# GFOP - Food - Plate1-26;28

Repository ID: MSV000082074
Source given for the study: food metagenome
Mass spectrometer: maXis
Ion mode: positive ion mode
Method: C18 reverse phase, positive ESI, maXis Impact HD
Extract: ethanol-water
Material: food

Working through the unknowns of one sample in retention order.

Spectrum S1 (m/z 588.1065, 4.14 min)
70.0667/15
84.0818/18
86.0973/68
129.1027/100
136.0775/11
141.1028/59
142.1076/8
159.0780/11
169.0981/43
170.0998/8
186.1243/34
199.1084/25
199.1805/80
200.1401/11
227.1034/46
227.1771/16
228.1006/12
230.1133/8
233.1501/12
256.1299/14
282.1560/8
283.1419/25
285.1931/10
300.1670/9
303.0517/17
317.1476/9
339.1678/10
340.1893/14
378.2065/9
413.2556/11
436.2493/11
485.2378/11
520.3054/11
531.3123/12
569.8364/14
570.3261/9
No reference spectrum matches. Formula: undetermined. By mass alone: 141.1028 C7H13N2O+, 129.1027 C6H13N2O+.

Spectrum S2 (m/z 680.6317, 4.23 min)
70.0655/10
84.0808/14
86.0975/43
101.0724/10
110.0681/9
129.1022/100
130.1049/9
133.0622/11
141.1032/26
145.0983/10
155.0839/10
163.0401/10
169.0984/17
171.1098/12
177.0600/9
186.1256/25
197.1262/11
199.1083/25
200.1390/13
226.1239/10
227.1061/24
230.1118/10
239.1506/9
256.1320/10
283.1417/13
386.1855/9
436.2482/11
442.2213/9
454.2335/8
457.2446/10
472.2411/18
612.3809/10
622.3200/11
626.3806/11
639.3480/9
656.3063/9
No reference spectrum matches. Formula: undetermined. By mass alone: 129.1022 C6H13N2O+, 84.0808 C5H10N+, 70.0655 C4H8N+.

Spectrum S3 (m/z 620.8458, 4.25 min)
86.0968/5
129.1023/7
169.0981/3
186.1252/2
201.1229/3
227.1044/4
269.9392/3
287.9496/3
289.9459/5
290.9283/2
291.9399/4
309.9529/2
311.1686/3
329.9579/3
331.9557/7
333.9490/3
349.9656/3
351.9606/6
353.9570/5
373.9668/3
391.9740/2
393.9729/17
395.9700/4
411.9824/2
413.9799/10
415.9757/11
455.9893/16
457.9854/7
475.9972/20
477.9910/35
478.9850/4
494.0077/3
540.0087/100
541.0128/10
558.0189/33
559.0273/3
Likely inorganic or metal-containing ion.

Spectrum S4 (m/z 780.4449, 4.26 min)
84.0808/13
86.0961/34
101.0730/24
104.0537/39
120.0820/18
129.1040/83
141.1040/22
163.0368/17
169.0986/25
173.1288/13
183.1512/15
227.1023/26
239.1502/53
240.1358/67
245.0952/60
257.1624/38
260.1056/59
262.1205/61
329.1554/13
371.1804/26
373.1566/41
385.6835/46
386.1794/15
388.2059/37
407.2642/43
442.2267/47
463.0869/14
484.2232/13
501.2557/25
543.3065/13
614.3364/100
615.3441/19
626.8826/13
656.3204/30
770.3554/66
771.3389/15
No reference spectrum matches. Formula: undetermined. By mass alone: 86.0961 C5H12N+, 84.0808 C5H10N+. Often a marker: 86.0961 (leucine or isoleucine immonium); isomers are possible.

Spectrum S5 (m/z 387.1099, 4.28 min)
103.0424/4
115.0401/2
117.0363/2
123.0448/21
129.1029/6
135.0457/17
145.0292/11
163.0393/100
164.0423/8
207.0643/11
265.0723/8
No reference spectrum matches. Formula: undetermined. By mass alone: 129.1029 C6H13N2O+, 123.0448 C7H7O2+.

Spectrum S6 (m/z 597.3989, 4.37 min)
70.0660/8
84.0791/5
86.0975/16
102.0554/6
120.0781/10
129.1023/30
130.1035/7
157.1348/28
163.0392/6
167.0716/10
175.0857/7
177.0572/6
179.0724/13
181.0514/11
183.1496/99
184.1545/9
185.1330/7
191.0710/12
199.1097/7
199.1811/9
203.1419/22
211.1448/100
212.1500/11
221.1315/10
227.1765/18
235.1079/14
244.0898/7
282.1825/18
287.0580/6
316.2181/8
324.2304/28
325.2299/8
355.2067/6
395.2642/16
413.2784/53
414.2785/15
Fragments: 395.2642 C20H35N4O4+, 235.1079 C12H15N2O3+, 211.1448 C11H19N2O2+, 191.0710 C11H11O3+, 183.1496 C10H19N2O+, 129.1023 C6H13N2O+. Ion formula probably C29H53N6O7+.

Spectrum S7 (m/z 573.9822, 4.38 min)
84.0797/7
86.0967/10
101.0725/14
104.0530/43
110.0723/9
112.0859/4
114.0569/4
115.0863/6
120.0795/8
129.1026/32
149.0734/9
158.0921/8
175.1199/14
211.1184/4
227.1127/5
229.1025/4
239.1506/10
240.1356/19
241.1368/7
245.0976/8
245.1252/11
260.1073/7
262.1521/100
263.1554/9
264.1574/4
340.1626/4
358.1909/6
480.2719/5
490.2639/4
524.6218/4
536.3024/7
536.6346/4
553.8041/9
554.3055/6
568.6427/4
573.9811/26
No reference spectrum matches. Formula: undetermined. By mass alone: 158.0921 C6H12N3O2+, 129.1026 C6H13N2O+, 115.0863 C5H11N2O+, 86.0967 C5H12N+.

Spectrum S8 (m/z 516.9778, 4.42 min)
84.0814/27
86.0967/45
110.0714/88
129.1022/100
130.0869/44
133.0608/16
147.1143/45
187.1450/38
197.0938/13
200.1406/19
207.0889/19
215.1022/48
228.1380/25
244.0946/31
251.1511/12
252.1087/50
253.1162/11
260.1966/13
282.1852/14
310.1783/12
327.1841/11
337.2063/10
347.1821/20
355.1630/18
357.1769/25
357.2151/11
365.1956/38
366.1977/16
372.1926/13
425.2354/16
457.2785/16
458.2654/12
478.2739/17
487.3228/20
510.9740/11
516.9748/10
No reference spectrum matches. Formula: undetermined. By mass alone: 130.0869 C6H12NO2+, 129.1022 C6H13N2O+, 110.0714 C5H8N3+, 86.0967 C5H12N+, 84.0814 C5H10N+. Often a marker: 110.0714 (histidine immonium), 86.0967 (leucine or isoleucine immonium), 84.0814 (lysine or pipecolate immonium); isomers are possible.

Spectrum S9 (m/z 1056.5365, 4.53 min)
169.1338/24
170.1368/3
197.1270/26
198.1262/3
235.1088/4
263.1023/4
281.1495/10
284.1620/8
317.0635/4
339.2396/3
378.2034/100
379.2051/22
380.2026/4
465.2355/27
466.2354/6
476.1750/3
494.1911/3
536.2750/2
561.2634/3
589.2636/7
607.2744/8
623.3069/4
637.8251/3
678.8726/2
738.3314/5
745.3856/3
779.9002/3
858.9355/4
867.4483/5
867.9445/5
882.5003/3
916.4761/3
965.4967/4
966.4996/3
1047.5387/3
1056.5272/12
[M+Na]+ of C50H83NO21; probably Tomatine, CC1CCC2(NC1)OC1CC3C4CCC5CC(OC6OC(CO)C(OC7OC(CO)C(O)C(OC8OCC(O)C(O)C8O)C7OC7OC(CO)C(O)C(O)C7O)C(O)C6O)CCC5(C)C4CCC3(C)C1C2C or a near isomer. Class: Steroids and steroid derivatives. Another ion of the same compound would help confirm this.

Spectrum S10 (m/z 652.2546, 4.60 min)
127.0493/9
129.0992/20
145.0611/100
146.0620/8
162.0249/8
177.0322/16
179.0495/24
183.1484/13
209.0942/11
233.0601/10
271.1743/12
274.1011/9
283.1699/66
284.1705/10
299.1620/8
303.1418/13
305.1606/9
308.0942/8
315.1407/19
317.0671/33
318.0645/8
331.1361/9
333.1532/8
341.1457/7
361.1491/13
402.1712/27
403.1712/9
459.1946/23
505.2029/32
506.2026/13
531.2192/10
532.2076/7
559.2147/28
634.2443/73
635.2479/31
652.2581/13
Fragment formulas: 634.2443 C30H40N3O10S+, 283.1699 C19H23O2+, 145.0611 C5H9N2O3+. Ion C30H42N3O11S+, likely [M+H]+ of C30H41N3O11S; structure open. Class: Carboxylic acids and derivatives.

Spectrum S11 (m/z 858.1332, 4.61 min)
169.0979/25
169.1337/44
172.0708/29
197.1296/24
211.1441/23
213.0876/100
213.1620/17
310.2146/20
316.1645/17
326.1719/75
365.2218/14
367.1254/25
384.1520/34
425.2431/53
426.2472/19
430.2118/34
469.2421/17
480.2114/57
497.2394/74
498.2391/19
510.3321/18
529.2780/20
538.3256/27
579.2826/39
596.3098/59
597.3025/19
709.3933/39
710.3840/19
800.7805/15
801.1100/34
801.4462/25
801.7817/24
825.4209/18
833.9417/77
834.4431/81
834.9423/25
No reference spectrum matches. Formula: undetermined. By mass alone: 169.1337 C9H17N2O+.

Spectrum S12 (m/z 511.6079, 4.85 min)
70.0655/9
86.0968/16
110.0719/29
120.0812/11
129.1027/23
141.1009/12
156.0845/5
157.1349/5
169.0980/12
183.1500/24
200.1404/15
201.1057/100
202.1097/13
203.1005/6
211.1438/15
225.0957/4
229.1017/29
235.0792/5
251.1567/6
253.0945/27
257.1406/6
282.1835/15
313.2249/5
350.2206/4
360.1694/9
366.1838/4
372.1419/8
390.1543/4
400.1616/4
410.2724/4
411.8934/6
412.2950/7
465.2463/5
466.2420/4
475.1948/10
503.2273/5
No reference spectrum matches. Formula: undetermined. By mass alone: 129.1027 C6H13N2O+, 120.0812 C8H10N+, 86.0968 C5H12N+, 70.0655 C4H8N+. Often a marker: 86.0968 (leucine or isoleucine immonium); isomers are possible.

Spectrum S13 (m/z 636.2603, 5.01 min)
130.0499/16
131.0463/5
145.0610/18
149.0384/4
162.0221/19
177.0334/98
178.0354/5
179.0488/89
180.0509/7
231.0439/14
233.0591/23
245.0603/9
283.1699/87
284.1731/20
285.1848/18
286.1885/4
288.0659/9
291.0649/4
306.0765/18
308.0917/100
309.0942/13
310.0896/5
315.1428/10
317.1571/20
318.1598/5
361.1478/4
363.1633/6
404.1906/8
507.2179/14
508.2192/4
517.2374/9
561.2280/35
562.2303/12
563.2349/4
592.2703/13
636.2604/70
Peaks explained: 561.2280 C28H37N2O8S+, 317.1571 C19H25O2S+, 285.1848 C19H25O2+, 162.0221 C5H8NO3S+, 145.0610 C5H9N2O3+, 130.0499 C5H8NO3+. Ion formula probably C30H42N3O10S+. Class: Carboxylic acids and derivatives.

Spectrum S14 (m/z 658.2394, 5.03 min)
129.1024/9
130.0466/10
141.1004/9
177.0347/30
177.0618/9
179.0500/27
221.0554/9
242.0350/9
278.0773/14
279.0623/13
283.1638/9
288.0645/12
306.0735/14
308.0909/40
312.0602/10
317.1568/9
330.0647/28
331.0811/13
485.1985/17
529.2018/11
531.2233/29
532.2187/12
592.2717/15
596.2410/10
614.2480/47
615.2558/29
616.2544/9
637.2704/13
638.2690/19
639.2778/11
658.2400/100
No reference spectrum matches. Formula: undetermined. Neutral losses: CO2 to 614.2480. By mass alone: 129.1024 C6H13N2O+.

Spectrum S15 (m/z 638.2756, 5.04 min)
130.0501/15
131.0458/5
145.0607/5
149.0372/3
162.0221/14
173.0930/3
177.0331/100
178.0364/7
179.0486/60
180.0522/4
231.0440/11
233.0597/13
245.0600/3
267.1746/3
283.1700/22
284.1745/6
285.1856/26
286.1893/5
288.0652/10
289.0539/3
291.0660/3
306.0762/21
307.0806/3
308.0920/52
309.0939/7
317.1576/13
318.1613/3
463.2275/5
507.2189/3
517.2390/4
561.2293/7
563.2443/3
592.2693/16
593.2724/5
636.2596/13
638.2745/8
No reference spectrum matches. Formula: undetermined. Neutral losses: CH2O2 to 592.2693. By mass alone: 130.0501 C5H8NO3+.

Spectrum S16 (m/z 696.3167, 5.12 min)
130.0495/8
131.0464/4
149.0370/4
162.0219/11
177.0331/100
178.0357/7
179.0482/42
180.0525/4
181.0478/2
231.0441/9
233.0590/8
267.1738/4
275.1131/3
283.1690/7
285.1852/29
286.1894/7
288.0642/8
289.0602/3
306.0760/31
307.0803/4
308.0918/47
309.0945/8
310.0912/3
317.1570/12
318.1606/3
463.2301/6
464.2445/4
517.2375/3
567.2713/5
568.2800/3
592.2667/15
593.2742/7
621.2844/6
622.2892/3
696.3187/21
Ion C33H50N3O11S+, likely [M+H]+ of C33H49N3O11S; structure open.
